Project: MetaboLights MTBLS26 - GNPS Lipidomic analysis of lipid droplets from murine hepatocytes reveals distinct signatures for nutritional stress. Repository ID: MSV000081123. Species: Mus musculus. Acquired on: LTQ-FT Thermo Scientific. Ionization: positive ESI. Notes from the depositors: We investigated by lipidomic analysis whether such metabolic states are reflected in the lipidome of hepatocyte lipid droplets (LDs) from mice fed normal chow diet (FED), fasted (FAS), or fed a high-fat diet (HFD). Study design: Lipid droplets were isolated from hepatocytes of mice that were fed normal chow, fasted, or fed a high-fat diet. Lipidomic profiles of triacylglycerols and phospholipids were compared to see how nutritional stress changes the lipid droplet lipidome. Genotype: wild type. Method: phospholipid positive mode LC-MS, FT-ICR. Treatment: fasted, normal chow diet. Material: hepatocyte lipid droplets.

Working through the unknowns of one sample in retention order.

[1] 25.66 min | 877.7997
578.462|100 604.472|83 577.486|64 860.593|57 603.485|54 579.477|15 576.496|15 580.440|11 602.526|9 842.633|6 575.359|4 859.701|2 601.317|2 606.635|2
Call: Tentative composition C55H106NO6+. What was isolated is the M+1 isotope of that ion.

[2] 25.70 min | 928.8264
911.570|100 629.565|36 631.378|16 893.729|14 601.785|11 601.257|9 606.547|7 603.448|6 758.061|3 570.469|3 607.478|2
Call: Tentative composition C59H110NO6+. A better scan would help confirm this. Some main peaks are unassigned, so the spectrum may be mixed.

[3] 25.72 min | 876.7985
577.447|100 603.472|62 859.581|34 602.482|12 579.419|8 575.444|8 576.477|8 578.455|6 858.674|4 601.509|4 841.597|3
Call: Tentative composition C55H106NO6+. A better scan would help confirm this. Some main peaks are unassigned, so the spectrum may be mixed.

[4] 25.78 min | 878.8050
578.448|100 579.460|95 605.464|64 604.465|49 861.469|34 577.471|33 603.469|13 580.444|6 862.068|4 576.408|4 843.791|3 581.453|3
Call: Tentative composition C55H106NO6+. What was isolated is the M+2 isotope of that ion.

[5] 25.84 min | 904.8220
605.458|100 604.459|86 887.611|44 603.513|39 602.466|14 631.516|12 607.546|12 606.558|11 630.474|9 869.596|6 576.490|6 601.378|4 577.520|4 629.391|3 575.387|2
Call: Tentative composition C57H108NO6+. What was isolated is the M+2 isotope of that ion.

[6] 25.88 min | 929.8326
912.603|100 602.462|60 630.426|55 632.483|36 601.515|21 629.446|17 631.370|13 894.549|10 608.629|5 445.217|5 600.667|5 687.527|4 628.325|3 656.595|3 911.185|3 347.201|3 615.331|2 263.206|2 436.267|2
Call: Tentative composition C59H110NO6+. What was isolated is the M+1 isotope of that ion.

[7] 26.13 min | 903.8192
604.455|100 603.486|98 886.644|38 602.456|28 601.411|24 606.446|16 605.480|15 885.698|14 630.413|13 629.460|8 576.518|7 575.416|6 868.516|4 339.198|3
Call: Tentative composition C57H108NO6+. What was isolated is the M+1 isotope of that ion.

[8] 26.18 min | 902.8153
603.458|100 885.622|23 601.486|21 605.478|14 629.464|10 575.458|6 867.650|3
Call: Tentative composition C57H108NO6+. Some main peaks are unassigned, so the spectrum may be mixed.

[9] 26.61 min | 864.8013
591.489|100 577.519|95[C37H69O4+] 565.515|44[C36H69O4+] 563.438|15 847.882|11 593.492|9 248.152|6 313.084|5 526.724|3 326.827|3 535.499|3 626.390|2 790.630|2
Call: Tentative composition C54H106NO6+. A better scan would help confirm this.

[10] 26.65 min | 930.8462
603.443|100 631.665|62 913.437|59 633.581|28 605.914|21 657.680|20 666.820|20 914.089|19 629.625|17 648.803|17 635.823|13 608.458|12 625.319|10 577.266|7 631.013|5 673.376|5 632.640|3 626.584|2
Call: Tentative composition C59H112NO6+. Some main peaks are unassigned, so the spectrum may be mixed.

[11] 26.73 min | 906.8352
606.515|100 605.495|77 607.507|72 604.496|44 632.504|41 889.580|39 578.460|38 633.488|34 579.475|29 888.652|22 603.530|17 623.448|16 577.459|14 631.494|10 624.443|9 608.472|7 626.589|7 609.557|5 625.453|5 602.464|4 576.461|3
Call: Tentative composition C57H110NO6+. What was isolated is the M+2 isotope of that ion.

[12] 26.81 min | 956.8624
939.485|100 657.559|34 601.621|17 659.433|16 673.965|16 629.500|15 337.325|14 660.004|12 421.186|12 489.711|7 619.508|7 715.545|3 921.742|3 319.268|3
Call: Tentative composition C61H114NO6+. A better scan would help confirm this. Some main peaks are unassigned, so the spectrum may be mixed.

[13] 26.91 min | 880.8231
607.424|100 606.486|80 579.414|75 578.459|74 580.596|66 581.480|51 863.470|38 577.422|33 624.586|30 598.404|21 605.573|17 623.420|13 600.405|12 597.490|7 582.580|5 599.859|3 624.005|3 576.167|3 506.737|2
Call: Tentative composition C55H108NO6+. What was isolated is the M+2 isotope of that ion.

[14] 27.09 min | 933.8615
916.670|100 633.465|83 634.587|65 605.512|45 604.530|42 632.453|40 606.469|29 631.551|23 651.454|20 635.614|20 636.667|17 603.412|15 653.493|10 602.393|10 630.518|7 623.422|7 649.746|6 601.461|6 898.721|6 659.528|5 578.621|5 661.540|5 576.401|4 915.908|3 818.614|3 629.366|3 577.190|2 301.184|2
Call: Tentative composition C59H114NO6+. What was isolated is the M+1 isotope of that ion.

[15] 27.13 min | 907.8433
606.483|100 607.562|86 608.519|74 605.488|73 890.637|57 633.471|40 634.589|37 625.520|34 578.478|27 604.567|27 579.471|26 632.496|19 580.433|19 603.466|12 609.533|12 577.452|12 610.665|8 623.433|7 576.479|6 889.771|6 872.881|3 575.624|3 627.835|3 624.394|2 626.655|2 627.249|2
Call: Tentative composition C57H112NO6+. What was isolated is the M+1 isotope of that ion.

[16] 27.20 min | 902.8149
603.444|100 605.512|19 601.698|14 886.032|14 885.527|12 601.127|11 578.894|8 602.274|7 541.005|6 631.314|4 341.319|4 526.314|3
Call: Tentative composition C57H108NO6+. Some main peaks are unassigned, so the spectrum may be mixed.

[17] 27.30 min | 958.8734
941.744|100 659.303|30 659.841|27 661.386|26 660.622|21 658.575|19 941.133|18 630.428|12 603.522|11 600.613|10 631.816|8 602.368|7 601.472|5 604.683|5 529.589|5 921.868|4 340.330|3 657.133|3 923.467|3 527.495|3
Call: Composition C61H116NO6+; not identified further. A better scan would help confirm this. Some main peaks are unassigned, so the spectrum may be mixed.

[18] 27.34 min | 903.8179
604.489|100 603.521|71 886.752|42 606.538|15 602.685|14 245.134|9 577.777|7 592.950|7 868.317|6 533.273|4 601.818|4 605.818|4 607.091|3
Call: Tentative composition C57H108NO6+. What was isolated is the M+1 isotope of that ion.

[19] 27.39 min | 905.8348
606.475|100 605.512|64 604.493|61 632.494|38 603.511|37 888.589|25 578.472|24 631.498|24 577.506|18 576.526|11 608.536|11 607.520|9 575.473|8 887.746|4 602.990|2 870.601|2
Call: Tentative composition C57H110NO6+. What was isolated is the M+1 isotope of that ion.
